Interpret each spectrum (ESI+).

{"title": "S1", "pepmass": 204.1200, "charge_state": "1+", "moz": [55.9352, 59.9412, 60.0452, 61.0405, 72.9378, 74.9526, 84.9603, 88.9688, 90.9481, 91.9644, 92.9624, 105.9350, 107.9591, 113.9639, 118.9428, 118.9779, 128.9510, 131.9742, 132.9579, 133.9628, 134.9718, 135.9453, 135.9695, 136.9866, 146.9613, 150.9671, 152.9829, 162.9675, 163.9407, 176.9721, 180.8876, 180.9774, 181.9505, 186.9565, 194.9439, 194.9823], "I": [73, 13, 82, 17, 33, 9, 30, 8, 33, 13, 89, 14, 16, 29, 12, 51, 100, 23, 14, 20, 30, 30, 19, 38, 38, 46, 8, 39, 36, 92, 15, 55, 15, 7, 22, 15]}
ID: Likely inorganic or metal-containing ion. This scan alone may not settle the call. (p = 0.78). tR 0.2 min.

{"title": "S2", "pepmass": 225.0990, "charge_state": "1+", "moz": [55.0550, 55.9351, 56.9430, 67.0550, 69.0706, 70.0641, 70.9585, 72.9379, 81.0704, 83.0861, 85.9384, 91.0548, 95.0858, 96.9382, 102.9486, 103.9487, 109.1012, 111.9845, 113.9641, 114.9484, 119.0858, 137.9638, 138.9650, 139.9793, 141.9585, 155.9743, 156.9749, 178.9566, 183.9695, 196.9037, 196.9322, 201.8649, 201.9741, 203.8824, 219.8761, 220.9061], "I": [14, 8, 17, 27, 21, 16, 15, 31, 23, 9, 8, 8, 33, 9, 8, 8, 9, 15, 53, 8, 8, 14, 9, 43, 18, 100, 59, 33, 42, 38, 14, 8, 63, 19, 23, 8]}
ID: Likely inorganic or metal-containing ion. (p = 0.80). tR 0.2 min.

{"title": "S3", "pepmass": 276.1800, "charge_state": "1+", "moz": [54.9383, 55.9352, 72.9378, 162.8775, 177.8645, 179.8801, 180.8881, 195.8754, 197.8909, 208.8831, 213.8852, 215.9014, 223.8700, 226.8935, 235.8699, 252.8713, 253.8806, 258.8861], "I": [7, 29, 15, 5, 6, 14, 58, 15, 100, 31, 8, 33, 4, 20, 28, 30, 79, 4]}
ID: Likely inorganic or metal-containing ion. (p = 0.80). tR 0.0 min.

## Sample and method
MS platform: Q Exactive
Preparation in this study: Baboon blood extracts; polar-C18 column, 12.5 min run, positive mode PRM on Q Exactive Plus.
Sample: run type: pooled QC; method: polar-C18, positive PRM, Q Exactive Plus
Data set: Massive UTEP BB Pos PRM 04192019
MassIVE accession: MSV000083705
